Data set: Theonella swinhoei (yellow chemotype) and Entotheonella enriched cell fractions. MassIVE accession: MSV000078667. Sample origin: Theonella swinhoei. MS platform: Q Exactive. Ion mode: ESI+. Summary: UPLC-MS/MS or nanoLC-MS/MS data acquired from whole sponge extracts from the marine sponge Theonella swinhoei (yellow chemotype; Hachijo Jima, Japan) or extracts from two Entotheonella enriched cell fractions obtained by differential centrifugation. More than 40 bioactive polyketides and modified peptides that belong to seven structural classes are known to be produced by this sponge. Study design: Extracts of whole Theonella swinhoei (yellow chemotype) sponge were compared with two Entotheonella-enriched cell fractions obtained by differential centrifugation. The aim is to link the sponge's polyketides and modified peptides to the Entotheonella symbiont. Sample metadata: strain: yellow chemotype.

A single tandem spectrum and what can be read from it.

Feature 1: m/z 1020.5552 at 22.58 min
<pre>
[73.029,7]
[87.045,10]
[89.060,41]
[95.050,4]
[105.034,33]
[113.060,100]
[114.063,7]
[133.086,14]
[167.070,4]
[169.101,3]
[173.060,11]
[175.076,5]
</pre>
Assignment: Fragments with one fitting formula: 89.060 C4H9O2+, 87.045 C4H7O2+, 73.029 C3H5O2+. Possible markers: 89.060 (polyethylene glycol unit).
